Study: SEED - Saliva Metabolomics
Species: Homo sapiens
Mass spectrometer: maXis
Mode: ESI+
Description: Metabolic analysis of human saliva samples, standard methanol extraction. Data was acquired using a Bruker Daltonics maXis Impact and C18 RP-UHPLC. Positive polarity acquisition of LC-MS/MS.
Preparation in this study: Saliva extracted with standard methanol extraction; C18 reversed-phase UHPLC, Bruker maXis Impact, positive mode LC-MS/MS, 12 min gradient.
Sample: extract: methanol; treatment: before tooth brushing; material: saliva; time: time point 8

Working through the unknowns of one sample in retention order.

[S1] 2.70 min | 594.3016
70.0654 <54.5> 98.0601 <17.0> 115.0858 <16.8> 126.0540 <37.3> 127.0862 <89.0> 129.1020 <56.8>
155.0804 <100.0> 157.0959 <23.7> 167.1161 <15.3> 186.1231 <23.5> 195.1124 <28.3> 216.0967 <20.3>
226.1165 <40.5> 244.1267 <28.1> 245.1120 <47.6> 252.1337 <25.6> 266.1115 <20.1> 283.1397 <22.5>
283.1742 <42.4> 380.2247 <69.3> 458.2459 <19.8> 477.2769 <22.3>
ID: Low-mass fragments fit 70.0654 C4H8N+. No formula scored well. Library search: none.

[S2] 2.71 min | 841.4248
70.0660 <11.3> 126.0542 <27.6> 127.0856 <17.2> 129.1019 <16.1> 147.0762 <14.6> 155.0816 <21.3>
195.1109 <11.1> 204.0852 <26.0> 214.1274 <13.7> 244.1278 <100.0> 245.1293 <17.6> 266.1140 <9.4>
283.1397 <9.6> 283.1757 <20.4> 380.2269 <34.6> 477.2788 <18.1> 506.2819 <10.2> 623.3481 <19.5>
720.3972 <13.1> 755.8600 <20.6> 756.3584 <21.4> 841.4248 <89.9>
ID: Low-mass fragments fit 147.0762 C5H11N2O3+, 70.0660 C4H8N+. No formula scored well. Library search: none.

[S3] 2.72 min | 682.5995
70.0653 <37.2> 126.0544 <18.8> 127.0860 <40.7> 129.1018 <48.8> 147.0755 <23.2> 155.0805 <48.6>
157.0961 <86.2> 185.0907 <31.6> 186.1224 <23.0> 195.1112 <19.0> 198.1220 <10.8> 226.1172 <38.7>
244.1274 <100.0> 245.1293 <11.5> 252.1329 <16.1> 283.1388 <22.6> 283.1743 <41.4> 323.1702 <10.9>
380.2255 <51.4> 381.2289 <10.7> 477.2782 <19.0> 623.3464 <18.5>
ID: Low-mass fragments fit 70.0653 C4H8N+. No formula scored well. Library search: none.

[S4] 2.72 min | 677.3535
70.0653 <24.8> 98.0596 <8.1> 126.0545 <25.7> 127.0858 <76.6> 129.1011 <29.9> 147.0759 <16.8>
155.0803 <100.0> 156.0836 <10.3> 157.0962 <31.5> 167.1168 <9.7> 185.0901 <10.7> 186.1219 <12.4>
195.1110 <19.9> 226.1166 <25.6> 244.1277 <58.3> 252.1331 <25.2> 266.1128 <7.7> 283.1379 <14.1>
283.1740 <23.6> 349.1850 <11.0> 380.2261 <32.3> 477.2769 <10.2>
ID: Low-mass fragments fit 147.0759 C5H11N2O3+, 70.0653 C4H8N+. No formula scored well. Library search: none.

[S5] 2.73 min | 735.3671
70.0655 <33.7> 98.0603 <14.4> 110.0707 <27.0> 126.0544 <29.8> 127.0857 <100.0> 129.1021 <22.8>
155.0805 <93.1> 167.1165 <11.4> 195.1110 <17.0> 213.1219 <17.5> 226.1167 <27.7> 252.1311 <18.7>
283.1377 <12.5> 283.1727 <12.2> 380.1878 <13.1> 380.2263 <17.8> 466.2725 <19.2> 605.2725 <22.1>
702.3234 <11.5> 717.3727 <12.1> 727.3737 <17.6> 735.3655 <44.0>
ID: Low-mass fragments fit 70.0655 C4H8N+. No formula scored well. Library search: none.

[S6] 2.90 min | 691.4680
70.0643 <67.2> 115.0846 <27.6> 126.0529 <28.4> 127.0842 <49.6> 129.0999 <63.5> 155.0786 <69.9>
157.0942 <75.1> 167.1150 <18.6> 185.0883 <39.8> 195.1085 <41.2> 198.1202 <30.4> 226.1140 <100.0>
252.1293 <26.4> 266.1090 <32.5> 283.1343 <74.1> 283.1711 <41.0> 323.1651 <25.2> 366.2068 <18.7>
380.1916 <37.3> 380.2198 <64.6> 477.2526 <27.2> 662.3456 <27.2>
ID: Low-mass fragments fit 70.0643 C4H8N+. No formula scored well. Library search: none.

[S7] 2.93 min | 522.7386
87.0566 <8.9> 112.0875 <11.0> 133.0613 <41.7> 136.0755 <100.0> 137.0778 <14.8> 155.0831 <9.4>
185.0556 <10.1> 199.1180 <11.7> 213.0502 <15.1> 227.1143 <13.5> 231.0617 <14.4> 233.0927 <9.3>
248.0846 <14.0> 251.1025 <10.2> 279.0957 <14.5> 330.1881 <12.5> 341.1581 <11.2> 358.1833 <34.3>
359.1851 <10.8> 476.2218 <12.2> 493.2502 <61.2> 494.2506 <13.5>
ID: Low-mass fragments fit 87.0566 C3H7N2O+. No formula scored well. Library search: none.

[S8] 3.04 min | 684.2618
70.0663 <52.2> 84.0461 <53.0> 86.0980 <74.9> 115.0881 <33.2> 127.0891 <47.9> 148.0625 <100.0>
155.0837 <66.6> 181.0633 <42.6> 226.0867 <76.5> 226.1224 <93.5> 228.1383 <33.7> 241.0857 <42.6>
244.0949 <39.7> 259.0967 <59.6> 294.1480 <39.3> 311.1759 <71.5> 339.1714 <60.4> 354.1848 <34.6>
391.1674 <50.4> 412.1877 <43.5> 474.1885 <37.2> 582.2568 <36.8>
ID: Low-mass fragments fit 115.0881 C5H11N2O+, 70.0663 C4H8N+. No formula scored well. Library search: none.

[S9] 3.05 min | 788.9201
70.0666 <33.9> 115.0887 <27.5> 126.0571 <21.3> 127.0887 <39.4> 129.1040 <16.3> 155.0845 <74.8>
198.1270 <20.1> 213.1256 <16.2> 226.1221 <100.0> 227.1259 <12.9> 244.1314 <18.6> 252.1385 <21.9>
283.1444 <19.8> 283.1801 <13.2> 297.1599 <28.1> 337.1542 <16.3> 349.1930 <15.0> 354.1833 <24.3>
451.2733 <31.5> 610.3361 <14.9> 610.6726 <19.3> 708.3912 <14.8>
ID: Low-mass fragments fit 129.1040 C6H13N2O+, 70.0666 C4H8N+. No formula scored well. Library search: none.

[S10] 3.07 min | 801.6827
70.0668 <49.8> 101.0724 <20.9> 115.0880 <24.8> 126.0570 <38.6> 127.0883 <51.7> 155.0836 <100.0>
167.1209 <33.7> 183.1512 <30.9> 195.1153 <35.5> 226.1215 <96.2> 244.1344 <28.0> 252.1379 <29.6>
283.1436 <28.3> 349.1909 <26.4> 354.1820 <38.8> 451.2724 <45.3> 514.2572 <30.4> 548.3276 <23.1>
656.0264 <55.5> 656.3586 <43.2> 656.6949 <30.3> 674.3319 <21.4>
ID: Low-mass fragments fit 127.0883 C6H11N2O+, 115.0880 C5H11N2O+, 101.0724 C4H9N2O+. No formula scored well. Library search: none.

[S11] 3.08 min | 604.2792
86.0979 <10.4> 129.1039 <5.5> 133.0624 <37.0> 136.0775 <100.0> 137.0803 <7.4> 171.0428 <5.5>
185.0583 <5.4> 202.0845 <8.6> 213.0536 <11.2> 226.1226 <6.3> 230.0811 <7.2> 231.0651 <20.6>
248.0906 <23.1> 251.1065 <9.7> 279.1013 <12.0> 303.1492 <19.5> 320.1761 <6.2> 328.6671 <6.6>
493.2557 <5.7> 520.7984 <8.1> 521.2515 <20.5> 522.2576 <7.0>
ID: Low-mass fragments fit 129.1039 C6H13N2O+, 86.0979 C5H12N+. No formula scored well. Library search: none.

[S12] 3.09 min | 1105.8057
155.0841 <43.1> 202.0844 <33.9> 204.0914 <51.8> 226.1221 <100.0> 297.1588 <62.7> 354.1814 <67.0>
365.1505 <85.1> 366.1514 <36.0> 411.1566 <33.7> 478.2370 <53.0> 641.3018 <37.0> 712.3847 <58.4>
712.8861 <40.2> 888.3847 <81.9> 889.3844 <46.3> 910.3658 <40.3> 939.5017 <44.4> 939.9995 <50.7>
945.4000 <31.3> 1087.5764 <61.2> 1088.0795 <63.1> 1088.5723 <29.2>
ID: No formula scored well. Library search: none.

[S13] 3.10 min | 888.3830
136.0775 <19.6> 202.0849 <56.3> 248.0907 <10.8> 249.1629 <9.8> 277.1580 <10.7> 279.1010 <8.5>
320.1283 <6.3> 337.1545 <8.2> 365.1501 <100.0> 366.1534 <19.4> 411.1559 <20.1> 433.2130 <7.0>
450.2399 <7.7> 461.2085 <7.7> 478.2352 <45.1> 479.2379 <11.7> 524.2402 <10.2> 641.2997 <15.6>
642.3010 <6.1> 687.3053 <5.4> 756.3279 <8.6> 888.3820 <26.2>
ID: Ion C39H54N9O15+, likely [M+H]+ of C39H53N9O15; structure open.
Possible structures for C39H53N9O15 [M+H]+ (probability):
  CC(C)CC(NC(=O)C(Cc1ccc(O)cc1)NC(=O)C(CC(N)=O)NC(=O)C(N)CO)C(=O)NC(Cc1ccc(O)cc1)C(=O)NC(CC(=O)O)C(=O)NC(CC(N)=O)C(=O)O (in silico), p=15%
  not listed, p=85%
Peaks:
  m/z 888.3820 C39H54N9O15+ (precursor)
  m/z 248.0907 C9H10N7O2+
  m/z 202.0849 C8H8N7+
  m/z 136.0775 C8H10NO+

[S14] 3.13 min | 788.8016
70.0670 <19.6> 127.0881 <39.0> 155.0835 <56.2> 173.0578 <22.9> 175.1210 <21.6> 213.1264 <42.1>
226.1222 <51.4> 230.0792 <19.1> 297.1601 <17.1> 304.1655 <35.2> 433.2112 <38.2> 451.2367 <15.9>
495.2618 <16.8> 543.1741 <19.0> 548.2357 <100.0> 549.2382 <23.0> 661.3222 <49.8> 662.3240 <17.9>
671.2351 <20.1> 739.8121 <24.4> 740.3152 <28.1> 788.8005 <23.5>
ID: Low-mass fragments fit 127.0881 C6H11N2O+. No formula scored well. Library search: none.

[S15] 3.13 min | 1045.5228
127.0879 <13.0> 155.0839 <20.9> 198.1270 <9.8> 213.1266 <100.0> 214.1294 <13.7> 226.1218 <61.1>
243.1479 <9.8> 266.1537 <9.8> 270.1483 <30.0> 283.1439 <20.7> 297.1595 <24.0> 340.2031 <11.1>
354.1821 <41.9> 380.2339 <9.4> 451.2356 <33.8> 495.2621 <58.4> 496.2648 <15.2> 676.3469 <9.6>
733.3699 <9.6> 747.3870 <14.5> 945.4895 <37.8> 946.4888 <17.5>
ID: Low-mass fragments fit 127.0879 C6H11N2O+. No formula scored well. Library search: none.

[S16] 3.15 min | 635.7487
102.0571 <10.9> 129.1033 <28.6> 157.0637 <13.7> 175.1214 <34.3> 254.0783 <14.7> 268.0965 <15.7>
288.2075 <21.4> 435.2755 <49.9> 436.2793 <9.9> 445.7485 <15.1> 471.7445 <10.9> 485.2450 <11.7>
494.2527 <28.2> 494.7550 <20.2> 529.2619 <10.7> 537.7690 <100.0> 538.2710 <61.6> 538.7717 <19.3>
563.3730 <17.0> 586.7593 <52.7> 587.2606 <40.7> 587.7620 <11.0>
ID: Precursor loses H3PO4 to 537.7690. Low-mass fragments fit 129.1033 C6H13N2O+. No formula scored well. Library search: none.

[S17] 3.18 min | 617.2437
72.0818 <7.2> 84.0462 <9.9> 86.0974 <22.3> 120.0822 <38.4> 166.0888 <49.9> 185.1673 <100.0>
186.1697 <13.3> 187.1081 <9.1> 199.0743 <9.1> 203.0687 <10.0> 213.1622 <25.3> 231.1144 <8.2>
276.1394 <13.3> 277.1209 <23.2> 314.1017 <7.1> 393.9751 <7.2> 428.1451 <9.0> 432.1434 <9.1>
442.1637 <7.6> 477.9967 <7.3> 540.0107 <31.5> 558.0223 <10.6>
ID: Low-mass fragments fit 120.0822 C8H10N+, 86.0974 C5H12N+, 72.0818 C4H10N+. No formula scored well. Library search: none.

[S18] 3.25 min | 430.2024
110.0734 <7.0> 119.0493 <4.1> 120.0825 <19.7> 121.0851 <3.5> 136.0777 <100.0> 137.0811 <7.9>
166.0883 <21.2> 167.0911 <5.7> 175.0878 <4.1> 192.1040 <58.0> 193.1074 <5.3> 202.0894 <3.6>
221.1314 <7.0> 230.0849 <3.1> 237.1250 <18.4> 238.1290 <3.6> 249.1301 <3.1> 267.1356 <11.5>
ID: Tentative composition C22H28N3O6+. A better scan would help confirm this. Some main peaks are unassigned, so the spectrum may be mixed.

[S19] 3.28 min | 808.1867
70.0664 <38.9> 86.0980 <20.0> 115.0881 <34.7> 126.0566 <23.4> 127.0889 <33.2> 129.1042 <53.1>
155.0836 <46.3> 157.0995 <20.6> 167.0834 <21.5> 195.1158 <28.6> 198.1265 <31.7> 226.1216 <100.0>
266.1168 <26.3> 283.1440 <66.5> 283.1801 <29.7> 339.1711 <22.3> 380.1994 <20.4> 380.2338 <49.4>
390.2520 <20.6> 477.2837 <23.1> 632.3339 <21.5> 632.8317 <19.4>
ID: Low-mass fragments fit 126.0566 C6H8NO2+, 115.0881 C5H11N2O+, 70.0664 C4H8N+. No formula scored well. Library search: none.

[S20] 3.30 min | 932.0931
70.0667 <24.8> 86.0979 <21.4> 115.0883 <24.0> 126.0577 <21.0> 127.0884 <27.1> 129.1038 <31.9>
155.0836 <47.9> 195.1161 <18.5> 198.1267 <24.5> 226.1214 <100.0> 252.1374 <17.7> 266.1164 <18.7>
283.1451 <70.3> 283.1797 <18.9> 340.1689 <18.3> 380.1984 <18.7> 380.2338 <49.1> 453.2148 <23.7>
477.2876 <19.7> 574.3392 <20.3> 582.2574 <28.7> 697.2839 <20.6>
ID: Low-mass fragments fit 129.1038 C6H13N2O+, 115.0883 C5H11N2O+, 86.0979 C5H12N+. No formula scored well. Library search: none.

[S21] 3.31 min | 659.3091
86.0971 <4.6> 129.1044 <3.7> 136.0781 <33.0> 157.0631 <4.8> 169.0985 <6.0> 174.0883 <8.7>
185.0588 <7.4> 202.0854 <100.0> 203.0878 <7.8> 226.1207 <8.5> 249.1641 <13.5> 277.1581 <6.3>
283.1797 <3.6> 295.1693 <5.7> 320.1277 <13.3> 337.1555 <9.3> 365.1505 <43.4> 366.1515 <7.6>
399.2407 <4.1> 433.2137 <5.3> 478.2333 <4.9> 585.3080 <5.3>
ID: Ion C31H43N6O10+, likely [M+H]+ of C31H42N6O10; structure open. A better scan would help confirm this.
Peaks:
  m/z 585.3080 C29H41N6O7+ (loss of C2H2O3)
  m/z 433.2137 C26H29N2O4+
  m/z 365.1505 C21H21N2O4+
  m/z 337.1555 C20H21N2O3+
  m/z 249.1641 C19H21+
  m/z 185.0588 C8H5N6+
  m/z 174.0883 C6H12N3O3+
  m/z 169.0985 C8H13N2O2+
  m/z 86.0971 C5H12N+

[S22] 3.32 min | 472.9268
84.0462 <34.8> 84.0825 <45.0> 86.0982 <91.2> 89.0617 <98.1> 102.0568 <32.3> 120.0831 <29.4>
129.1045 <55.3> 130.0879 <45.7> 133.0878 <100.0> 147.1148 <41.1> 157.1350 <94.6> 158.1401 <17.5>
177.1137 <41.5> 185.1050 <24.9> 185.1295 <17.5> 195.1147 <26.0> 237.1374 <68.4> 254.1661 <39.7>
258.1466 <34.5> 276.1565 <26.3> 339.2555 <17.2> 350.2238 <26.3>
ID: Low-mass fragments fit 157.1350 C8H17N2O+, 130.0879 C6H12NO2+. No formula scored well. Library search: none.
